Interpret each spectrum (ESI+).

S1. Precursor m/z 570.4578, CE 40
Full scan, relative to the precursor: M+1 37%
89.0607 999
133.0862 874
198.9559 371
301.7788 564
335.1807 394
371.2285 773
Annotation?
Composition C29H64NO9+; not identified further. This scan alone may not settle the call. tR 3.5 min.

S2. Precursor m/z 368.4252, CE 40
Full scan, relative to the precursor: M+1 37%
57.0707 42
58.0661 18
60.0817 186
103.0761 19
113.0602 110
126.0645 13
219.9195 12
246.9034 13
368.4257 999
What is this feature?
Peaks explained: 60.0817 C3H10N+, 58.0661 C3H8N+, 57.0707 C4H9+. [M]+ of C25H54N; probably docosyl(trimethyl)azanium, CCCCCCCCCCCCCCCCCCCCCC[N+](C)(C)C or a near isomer. tR 3.5 min.
Chance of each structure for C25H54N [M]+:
0.70 docosyl(trimethyl)azanium, CCCCCCCCCCCCCCCCCCCCCC[N+](C)(C)C
0.30 something else

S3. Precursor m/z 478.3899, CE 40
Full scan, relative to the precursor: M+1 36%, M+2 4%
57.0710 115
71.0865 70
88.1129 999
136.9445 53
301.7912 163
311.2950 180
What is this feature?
Fragment formulas: 88.1129 C5H14N+, 71.0865 C5H11+, 57.0710 C4H9+. Ion formula probably C29H52NO4+. tR 3.6 min.

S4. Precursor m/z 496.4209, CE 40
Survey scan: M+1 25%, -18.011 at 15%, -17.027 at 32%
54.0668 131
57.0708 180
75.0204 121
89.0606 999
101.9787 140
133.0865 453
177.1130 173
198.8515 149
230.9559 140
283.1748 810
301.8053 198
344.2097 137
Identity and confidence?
Composition C26H58NO7+; not identified further. This scan alone may not settle the call. tR 3.5 min.

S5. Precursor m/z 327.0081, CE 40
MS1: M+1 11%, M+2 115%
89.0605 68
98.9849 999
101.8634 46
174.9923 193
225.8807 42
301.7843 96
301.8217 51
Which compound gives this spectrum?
Ion formula probably C9H19Cl3O4P+. This scan alone may not settle the call. tR 3.5 min.

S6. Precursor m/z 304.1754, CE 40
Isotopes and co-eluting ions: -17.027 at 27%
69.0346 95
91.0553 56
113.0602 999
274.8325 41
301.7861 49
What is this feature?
Main product ions: 113.0602 C6H9O2+, 69.0346 C4H5O+. [M+NH4]+ of C14H22O6, probably C=C(C)C(=O)OCCOCCOCCOC(=O)C(=C)C. Class: Carboxylic acids and derivatives. tR 3.5 min.
Chance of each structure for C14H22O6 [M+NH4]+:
0.75 C=C(C)C(=O)OCCOCCOCCOC(=O)C(=C)C
0.25 something else

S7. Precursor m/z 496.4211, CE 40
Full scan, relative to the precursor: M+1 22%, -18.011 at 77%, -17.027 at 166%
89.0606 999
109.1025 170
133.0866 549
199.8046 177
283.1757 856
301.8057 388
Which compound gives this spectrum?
C26H58NO7+; most likely C26H54O7 as [M+NH4]+. No structure assigned. tR 3.6 min.
Chance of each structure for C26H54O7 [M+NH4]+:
0.30 3,6,9,12,15,18-Hexaoxadotriacontan-1-ol, CCCCCCCCCCCCCCOCCOCCOCCOCCOCCOCCO
0.07 CCCCCCCCCCCCC(C)OCCOCCOCCOCCOCCOCCO (in silico)
0.63 something else

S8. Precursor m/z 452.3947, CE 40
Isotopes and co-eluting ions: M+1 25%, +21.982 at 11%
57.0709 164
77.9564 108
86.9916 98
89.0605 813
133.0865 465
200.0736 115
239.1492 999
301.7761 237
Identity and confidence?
Composition C24H54NO6+; not identified further. This scan alone may not settle the call. tR 3.5 min.

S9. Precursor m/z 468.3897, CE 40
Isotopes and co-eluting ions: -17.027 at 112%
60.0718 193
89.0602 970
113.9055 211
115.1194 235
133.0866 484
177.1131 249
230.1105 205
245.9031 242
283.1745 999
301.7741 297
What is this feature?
Composition C24H54NO7+; not identified further. This scan alone may not settle the call. tR 3.5 min.

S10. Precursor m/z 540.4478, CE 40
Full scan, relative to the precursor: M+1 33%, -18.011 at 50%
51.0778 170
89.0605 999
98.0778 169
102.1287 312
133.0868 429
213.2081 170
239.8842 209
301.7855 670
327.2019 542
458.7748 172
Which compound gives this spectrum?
Ion formula probably C28H62NO8+. tR 3.5 min.

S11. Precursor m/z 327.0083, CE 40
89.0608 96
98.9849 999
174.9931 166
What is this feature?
Composition C9H19Cl3O4P+; not identified further. tR 3.6 min.

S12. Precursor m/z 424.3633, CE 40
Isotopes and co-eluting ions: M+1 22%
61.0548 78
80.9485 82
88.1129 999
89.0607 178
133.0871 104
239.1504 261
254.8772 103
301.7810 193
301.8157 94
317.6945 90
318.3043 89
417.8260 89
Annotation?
Composition C22H50NO6+; not identified further. Class: Organooxygen compounds. This scan alone may not settle the call. tR 3.5 min.

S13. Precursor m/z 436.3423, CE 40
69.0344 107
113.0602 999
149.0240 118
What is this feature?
Main product ions: 149.0240 C8H5O3+, 113.0602 C6H9O2+, 69.0344 C4H5O+. C26H46NO4+; most likely C26H42O4 as [M+NH4]+. No structure assigned. The spectrum may be mixed. tR 3.6 min.

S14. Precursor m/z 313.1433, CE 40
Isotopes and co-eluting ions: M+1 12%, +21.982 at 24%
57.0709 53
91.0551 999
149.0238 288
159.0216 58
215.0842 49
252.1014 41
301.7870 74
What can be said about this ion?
Main product ions: 149.0238 C8H5O3+, 91.0551 C7H7+, 57.0709 C4H9+. [M+H]+ of C19H20O4; probably Benzyl butyl phthalate, CCCCOC(=O)c1ccccc1C(=O)OCc1ccccc1 or a near isomer. Class: Benzene and substituted derivatives. tR 3.5 min.
Chance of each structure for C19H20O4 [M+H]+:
0.82 Benzyl butyl phthalate, CCCCOC(=O)c1ccccc1C(=O)OCc1ccccc1
0.18 something else

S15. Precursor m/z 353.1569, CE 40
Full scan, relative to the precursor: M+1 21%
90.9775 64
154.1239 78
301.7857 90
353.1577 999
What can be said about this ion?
Composition C16H26NaO7+; not identified further. Another ion of the same compound would help confirm this. tR 3.6 min.

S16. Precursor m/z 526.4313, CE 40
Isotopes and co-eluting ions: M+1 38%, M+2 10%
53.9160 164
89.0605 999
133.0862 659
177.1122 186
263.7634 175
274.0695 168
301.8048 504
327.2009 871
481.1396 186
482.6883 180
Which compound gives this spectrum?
Composition C27H60NO8+; not identified further. This scan alone may not settle the call. tR 3.5 min.

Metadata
Mass spectrometer: Thermo Q Exactive HF hybrid Orbitrap
This injection: run type: blank
Project: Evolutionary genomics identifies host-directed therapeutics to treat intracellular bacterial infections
